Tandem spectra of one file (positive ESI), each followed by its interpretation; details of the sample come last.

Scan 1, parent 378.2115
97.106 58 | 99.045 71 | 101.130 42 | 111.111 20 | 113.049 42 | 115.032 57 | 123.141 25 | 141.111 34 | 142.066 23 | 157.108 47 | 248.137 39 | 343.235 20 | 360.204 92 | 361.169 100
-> Composition C17H32NO8+; not identified further. A better scan would help confirm this. Some main peaks are unassigned, so the spectrum may be mixed. Eluted at 1.2 min.

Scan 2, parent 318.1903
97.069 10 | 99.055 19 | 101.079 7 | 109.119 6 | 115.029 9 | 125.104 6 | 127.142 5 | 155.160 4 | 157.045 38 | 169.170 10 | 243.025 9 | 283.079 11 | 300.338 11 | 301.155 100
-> Composition C15H28NO6+; not identified further. A better scan would help confirm this. Some main peaks are unassigned, so the spectrum may be mixed. Eluted at 1.2 min.

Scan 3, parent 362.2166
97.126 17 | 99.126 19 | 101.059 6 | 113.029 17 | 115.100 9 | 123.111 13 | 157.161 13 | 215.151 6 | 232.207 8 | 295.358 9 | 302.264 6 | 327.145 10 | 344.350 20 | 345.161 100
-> Composition C17H32NO7+; not identified further. A better scan would help confirm this. Some main peaks are unassigned, so the spectrum may be mixed. Eluted at 1.2 min.

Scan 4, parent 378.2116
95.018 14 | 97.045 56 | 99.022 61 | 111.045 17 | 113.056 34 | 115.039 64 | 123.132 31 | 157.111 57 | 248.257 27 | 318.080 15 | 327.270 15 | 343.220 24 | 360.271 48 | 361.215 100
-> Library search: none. No confident formula. Fragments with one fitting formula: 115.039 C5H7O3+. Eluted at 0.4 min.

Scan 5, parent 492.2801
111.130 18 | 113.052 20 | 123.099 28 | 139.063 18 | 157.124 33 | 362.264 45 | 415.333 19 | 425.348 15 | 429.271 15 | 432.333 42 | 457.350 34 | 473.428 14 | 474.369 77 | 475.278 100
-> Tentative composition C23H42NO10+. A better scan would help confirm this. Eluted at 1.3 min.

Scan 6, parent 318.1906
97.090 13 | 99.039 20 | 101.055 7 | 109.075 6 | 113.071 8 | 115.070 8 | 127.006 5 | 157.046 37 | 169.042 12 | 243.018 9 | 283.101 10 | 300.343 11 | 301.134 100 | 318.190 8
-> Composition C15H28NO6+; not identified further. A better scan would help confirm this. Some main peaks are unassigned, so the spectrum may be mixed. Eluted at 0.6 min.

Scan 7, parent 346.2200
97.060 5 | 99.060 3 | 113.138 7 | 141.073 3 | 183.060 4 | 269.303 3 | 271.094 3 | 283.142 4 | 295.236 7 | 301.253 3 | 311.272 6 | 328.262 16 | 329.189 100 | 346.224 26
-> Composition C17H32NO6+; not identified further. A better scan would help confirm this. Eluted at 1.0 min.

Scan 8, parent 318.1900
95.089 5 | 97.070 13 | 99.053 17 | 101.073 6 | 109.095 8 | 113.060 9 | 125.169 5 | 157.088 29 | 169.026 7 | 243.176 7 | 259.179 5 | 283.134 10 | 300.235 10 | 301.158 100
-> Composition C15H28NO6+; not identified further. A better scan would help confirm this. Some main peaks are unassigned, so the spectrum may be mixed. Eluted at 2.5 min.

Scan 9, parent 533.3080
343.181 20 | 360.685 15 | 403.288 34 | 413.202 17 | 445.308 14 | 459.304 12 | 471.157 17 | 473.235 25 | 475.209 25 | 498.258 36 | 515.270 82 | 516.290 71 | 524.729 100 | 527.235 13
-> Tentative composition C30H45O8+. A better scan would help confirm this. Some main peaks are unassigned, so the spectrum may be mixed. Eluted at 2.1 min.

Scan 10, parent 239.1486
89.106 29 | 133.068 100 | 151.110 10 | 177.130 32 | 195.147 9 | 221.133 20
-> Composition C10H23O6+; not identified further. A better scan would help confirm this. Some main peaks are unassigned, so the spectrum may be mixed. Eluted at 2.5 min.

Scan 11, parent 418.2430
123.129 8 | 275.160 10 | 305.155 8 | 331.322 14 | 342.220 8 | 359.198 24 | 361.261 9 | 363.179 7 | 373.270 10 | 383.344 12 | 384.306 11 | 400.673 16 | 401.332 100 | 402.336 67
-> Tentative composition C20H36NO8+. A better scan would help confirm this. Some main peaks are unassigned, so the spectrum may be mixed. Eluted at 0.8 min.

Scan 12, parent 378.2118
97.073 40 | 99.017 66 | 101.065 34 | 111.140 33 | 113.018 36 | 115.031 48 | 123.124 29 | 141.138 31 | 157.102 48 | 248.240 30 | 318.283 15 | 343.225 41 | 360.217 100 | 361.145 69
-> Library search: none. No confident formula. Fragments with one fitting formula: 141.138 C8H17N2+. Eluted at 3.2 min.

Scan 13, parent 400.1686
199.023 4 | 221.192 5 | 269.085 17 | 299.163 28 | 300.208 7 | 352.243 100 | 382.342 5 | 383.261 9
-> Composition C21H26N3O3S+; not identified further. A better scan would help confirm this. Eluted at 3.0 min.

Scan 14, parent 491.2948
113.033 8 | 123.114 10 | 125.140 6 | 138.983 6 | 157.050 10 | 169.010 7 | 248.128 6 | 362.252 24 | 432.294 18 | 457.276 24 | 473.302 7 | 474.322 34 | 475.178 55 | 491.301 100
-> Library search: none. No confident formula. Neutral losses: C5H7NO3 to 362.252. Eluted at 0.9 min.

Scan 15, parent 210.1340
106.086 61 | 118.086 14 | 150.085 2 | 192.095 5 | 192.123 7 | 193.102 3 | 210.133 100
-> Tentatively bis-tris, OCCN(CCO)C(CO)(CO)CO (C8H19NO5, [M+H]+). Likely class: Organonitrogen compounds. Eluted at 2.8 min.
Fragment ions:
- 106.086: C4H12NO2+
- 118.086: C5H12NO2+
- 192.123: C8H18NO4+
- 210.133: C8H20NO5+ precursor
Structure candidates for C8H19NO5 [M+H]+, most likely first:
- bis-tris, OCCN(CCO)C(CO)(CO)CO: 65%
- other: 35%

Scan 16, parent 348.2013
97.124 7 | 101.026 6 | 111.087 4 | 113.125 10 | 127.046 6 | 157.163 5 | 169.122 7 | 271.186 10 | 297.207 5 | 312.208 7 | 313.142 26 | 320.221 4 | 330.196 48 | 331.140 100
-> Tentative composition C16H30NO7+. A better scan would help confirm this. Some main peaks are unassigned, so the spectrum may be mixed. Eluted at 1.9 min.

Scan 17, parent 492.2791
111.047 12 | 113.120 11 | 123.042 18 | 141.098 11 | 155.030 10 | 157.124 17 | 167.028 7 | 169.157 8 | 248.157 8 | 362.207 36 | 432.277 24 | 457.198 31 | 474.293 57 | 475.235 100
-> Composition C23H42NO10+; not identified further. A better scan would help confirm this. Some main peaks are unassigned, so the spectrum may be mixed. Eluted at 2.2 min.

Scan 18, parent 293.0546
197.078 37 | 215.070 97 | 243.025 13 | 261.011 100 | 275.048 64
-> Likely inorganic or metal-containing ion. A better scan would help confirm this. Eluted at 2.4 min.

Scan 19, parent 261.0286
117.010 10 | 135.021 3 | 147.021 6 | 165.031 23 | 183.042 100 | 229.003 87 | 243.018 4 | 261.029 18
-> Likely metal adduct ion. Eluted at 2.3 min.

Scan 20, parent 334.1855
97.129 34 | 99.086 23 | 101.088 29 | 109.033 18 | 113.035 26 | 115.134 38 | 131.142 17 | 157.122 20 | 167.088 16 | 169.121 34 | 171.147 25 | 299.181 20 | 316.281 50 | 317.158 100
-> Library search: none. No confident formula. Fragments with one fitting formula: 157.122 C9H17O2+, 113.035 C4H5N2O2+. Eluted at 1.8 min.

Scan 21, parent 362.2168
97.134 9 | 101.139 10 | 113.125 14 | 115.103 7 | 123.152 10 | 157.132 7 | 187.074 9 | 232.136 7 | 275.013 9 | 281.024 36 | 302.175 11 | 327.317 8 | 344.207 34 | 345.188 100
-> Composition C17H32NO7+; not identified further. A better scan would help confirm this. Eluted at 2.6 min.

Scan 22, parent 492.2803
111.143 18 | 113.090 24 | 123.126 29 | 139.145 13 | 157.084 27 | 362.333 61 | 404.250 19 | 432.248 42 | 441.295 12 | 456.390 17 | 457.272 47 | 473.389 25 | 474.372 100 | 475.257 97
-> Tentative composition C23H42NO10+. A better scan would help confirm this. Eluted at 3.0 min.

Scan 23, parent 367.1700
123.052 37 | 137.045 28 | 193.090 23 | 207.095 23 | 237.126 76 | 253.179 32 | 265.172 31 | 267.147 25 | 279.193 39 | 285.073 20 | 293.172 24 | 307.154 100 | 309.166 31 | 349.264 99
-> Tentative composition C17H28NaO7+. A better scan would help confirm this. Eluted at 2.8 min.

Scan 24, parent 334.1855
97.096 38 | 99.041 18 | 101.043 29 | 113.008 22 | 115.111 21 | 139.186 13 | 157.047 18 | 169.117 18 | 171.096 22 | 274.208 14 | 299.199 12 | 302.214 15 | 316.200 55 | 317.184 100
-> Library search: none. No confident formula. Fragments with one fitting formula: 115.111 C7H15O+. Eluted at 2.4 min.

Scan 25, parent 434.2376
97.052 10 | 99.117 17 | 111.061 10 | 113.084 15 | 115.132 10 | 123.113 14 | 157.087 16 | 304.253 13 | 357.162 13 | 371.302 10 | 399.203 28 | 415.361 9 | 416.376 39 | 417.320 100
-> Tentative composition C20H36NO9+. A better scan would help confirm this. Eluted at 2.1 min.

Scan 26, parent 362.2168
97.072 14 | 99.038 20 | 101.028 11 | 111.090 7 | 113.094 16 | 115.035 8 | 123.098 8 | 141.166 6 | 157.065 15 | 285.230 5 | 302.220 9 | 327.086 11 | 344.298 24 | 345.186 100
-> Composition C17H32NO7+; not identified further. A better scan would help confirm this. Eluted at 1.6 min.

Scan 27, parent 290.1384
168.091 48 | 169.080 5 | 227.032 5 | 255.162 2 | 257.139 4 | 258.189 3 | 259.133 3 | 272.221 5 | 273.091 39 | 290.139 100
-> Composition C16H20NO4+; not identified further. A better scan would help confirm this. Eluted at 2.5 min.

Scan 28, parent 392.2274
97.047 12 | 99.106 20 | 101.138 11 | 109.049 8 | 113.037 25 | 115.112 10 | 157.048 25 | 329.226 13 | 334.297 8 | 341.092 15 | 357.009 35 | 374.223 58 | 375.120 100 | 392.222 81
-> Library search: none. No confident formula. Fragments with one fitting formula: 115.112 C7H15O+, 109.049 C3H9O4+. Eluted at 1.9 min.

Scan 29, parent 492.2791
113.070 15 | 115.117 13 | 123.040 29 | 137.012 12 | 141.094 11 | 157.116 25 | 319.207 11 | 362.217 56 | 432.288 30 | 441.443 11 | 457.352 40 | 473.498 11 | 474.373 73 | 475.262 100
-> Composition C23H42NO10+; not identified further. A better scan would help confirm this. Eluted at 1.7 min.

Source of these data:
Acquired on: LTQ Velos ETD
Run type: pooled QC
Method: LC-MS/MS lipidomics, positive mode
Title: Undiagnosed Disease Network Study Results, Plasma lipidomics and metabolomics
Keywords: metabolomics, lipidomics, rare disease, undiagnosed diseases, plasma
